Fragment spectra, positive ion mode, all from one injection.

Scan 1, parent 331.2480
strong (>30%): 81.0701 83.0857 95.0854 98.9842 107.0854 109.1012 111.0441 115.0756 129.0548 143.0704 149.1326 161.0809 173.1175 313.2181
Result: C18H35O5+; most likely C18H34O5 as [M+H]+. No structure assigned. Estimated probability 0.82. Eluted at 10.2 min.
Assigned peaks: 173.1175 C9H17O3+ (C9H18O2 lost); 161.0809 C7H13O4+ (C11H22O lost); 149.1326 C11H17+ (C7H18O5 lost); 143.0704 C7H11O3+ (C11H24O2 lost); 129.0548 C6H9O3+; 115.0756 C6H11O2+; 111.0441 C6H7O2+; 109.1012 C8H13+; 107.0854 C8H11+; 95.0854 C7H11+; 83.0857 C6H11+; 81.0701 C6H9+

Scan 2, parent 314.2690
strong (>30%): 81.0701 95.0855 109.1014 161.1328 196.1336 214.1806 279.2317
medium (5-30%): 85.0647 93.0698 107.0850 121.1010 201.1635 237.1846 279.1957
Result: Ion formula probably C18H36NO3+. Estimated probability 0.85. Eluted at 10.0 min.
Assigned peaks: 279.2317 C18H31O2+ (H2O + NH3 lost); 237.1846 C15H25O2+ (C3H11NO lost); 214.1806 C12H24NO2+ (C6H12O lost); 201.1635 C15H21+ (C3H15NO3 lost); 161.1328 C12H17+ (C6H19NO3 lost); 121.1010 C9H13+ (C9H23NO3 lost); 109.1014 C8H13+; 107.0850 C8H11+; 95.0855 C7H11+; 93.0698 C7H9+; 85.0647 C5H9O+; 81.0701 C6H9+

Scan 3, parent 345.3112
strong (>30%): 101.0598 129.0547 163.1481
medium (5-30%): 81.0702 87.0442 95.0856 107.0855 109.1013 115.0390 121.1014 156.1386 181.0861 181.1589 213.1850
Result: Candidate ion formulas, none certain: C19H41N2O3+ 0.69. Under C19H41N2O3+: peaks explained: 213.1850 C13H25O2+, 181.1589 C12H21O+, 163.1481 C12H19+, 156.1386 C9H18NO+, 129.0547 C6H9O3+, 121.1014 C9H13+, 115.0390 C5H7O3+, 109.1013 C8H13+, 107.0855 C8H11+, 101.0598 C5H9O2+, 95.0856 C7H11+, 87.0442 C4H7O2+, 81.0702 C6H9+. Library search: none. Eluted at 10.1 min.

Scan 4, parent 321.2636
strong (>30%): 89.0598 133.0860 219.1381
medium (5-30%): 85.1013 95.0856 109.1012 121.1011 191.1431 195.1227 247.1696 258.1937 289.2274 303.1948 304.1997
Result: C17H37O5+; most likely C17H36O5 as [M+H]+. No structure assigned. Class: Organooxygen compounds. This scan alone may not settle the call. Estimated probability 0.92. Eluted at 10.1 min.
Assigned peaks: 195.1227 C8H19O5+ (C9H18 lost); 121.1011 C9H13+; 109.1012 C8H13+; 95.0856 C7H11+; 85.1013 C6H13+
Candidates for C17H36O5 [M+H]+, with the chance of each: 2-[2-[2-(2-nonoxyethoxy)ethoxy]ethoxy]ethanol, CCCCCCCCCOCCOCCOCCOCCO 44%; 2-[2-[2-[2-(7-methyloctoxy)ethoxy]ethoxy]ethoxy]ethanol, CC(C)CCCCCCOCCOCCOCCOCCO 4%; 2-[2-[2-[2-(2-methyloctoxy)ethoxy]ethoxy]ethoxy]ethanol, CCCCCCC(C)COCCOCCOCCOCCO 3%; 2-[2-[2-[2-(3-methyloctoxy)ethoxy]ethoxy]ethoxy]ethanol, CCCCCC(C)CCOCCOCCOCCOCCO 3%; 2-[2-[2-[2-(6-methyloctoxy)ethoxy]ethoxy]ethoxy]ethanol, CCC(C)CCCCCOCCOCCOCCOCCO 3%; not listed 43%

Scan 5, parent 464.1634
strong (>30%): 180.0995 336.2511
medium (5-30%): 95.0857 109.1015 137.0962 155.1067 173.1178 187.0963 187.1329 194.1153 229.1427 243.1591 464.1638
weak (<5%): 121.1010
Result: Small ions: 173.1178 C9H17O3+, 155.1067 C9H15O2+, 137.0962 C9H13O+, 109.1015 C8H13+, 95.0857 C7H11+. Formula: undetermined. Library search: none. Eluted at 10.1 min.

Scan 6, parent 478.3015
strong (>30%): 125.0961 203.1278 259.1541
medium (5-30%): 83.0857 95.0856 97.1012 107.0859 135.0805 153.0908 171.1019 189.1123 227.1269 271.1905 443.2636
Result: Ion formula probably C23H44NO9+. Eluted at 10.1 min.
Assigned peaks: 443.2636 C23H39O8+ (H2O + NH3 lost); 271.1905 C15H27O4+; 259.1541 C13H23O5+; 227.1269 C12H19O4+; 203.1278 C10H19O4+; 189.1123 C9H17O4+; 171.1019 C9H15O3+; 153.0908 C9H13O2+; 135.0805 C9H11O+; 125.0961 C8H13O+; 107.0859 C8H11+; 97.1012 C7H13+; 95.0856 C7H11+; 83.0857 C6H11+

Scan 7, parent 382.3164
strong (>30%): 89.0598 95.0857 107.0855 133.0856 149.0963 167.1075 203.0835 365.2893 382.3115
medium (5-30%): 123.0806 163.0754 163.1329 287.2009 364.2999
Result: C19H44NO6+; most likely C19H40O6 as [M+NH4]+. No structure assigned. Class: Organooxygen compounds. This scan alone may not settle the call. Estimated probability 0.90. Eluted at 10.1 min.
Assigned peaks: 365.2893 C19H41O6+ (NH3 lost); 167.1075 C10H15O2+; 163.1329 C8H19O3+; 149.0963 C10H13O+; 133.0856 C6H13O3+; 123.0806 C8H11O+; 107.0855 C8H11+; 95.0857 C7H11+; 89.0598 C4H9O2+

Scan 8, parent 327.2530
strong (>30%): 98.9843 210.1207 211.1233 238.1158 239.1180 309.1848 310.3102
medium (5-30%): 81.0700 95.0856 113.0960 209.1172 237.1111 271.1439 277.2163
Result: Ion formula C19H35O4+; adduct and structure open. This scan alone may not settle the call. Much of the strong signal is not assigned to this ion. Eluted at 10.2 min.

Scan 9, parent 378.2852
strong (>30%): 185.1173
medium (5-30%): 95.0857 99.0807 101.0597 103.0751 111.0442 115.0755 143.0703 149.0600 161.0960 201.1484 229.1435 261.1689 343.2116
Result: Ion formula probably C19H40NO6+. Estimated probability 0.72. Eluted at 10.1 min.
Assigned peaks: 261.1689 C13H25O5+ (C6H15NO lost); 201.1484 C11H21O3+ (C8H19NO3 lost); 185.1173 C10H17O3+ (C9H23NO3 lost); 161.0960 C11H13O+; 149.0600 C9H9O2+; 143.0703 C7H11O3+; 115.0755 C6H11O2+; 111.0442 C6H7O2+; 103.0751 C5H11O2+; 101.0597 C5H9O2+; 99.0807 C6H11O+; 95.0857 C7H11+

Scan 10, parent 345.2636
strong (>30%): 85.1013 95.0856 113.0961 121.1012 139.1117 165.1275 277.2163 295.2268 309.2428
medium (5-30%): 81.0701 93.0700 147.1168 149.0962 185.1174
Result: A weak lead: FA 18:1;O3 methyl ester, C19H36O5, [M+H]+. Estimated probability 0.54. Eluted at 10.2 min.
Assigned peaks: 309.2428 C19H33O3+ (2 H2O lost); 295.2268 C18H31O3+ (CH6O2 lost); 277.2163 C18H29O2+ (CH8O3 lost); 185.1174 C10H17O3+ (C9H20O2 lost); 165.1275 C11H17O+ (C8H20O4 lost); 149.0962 C10H13O+ (C9H24O4 lost); 147.1168 C11H15+ (C8H22O5 lost); 139.1117 C9H15O+; 121.1012 C9H13+; 113.0961 C7H13O+; 95.0856 C7H11+; 93.0700 C7H9+; 85.1013 C6H13+; 81.0701 C6H9+

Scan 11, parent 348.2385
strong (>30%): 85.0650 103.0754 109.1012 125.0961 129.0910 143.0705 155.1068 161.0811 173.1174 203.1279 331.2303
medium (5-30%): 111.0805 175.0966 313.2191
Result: Ion formula probably C17H34NO6+. Estimated probability 0.75. Eluted at 10.2 min.
Assigned peaks: 203.1279 C10H19O4+ (C7H15NO2 lost); 175.0966 C8H15O4+ (C9H19NO2 lost); 173.1174 C9H17O3+ (C8H17NO3 lost); 161.0811 C7H13O4+ (C10H21NO2 lost); 155.1068 C9H15O2+ (C8H19NO4 lost); 143.0705 C7H11O3+; 129.0910 C7H13O2+; 125.0961 C8H13O+; 111.0805 C7H11O+; 109.1012 C8H13+; 103.0754 C5H11O2+; 85.0650 C5H9O+

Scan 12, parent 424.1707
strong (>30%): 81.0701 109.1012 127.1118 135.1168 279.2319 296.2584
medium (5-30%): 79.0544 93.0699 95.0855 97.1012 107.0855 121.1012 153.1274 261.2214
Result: Small ions: 153.1274 C10H17O+, 135.1168 C10H15+, 127.1118 C8H15O+, 121.1012 C9H13+, 109.1012 C8H13+, 107.0855 C8H11+, 97.1012 C7H13+, 95.0855 C7H11+, 93.0699 C7H9+, 81.0701 C6H9+, 79.0544 C6H7+. Formula: undetermined. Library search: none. Eluted at 10.0 min.

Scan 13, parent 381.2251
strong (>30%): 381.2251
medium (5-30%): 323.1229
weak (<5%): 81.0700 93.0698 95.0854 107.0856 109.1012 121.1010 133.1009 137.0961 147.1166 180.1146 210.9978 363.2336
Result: Ion formula C19H34NaO6+; adduct and structure open. Another ion of the same compound would help confirm this. Eluted at 10.2 min.

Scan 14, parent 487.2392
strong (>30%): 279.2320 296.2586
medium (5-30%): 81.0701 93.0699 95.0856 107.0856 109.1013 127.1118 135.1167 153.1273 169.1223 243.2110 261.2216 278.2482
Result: Small ions: 169.1223 C10H17O2+, 153.1273 C10H17O+, 135.1167 C10H15+, 127.1118 C8H15O+, 109.1013 C8H13+, 107.0856 C8H11+, 95.0856 C7H11+, 93.0699 C7H9+, 81.0701 C6H9+. Candidate ion formulas, none certain: C21H35N4O9+ 0.18. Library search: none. Eluted at 10.0 min.

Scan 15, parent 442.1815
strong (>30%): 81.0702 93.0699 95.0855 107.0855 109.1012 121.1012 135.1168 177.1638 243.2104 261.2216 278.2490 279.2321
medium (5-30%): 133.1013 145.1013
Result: Small ions: 145.1013 C11H13+, 135.1168 C10H15+, 133.1013 C10H13+, 121.1012 C9H13+, 109.1012 C8H13+, 107.0855 C8H11+, 95.0855 C7H11+, 93.0699 C7H9+, 81.0702 C6H9+. Candidate ion formulas, none certain: C21H33NO5PS+ 0.10. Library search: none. Eluted at 10.1 min.

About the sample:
Source given for the study: environmental samples
Instrument: Q Exactive
Material: reef water dissolved organic matter
Setting: coral reef
Project: Moorea2021 Diel PearlJam Recharge
Keywords: Coral reefs, DOM
Repository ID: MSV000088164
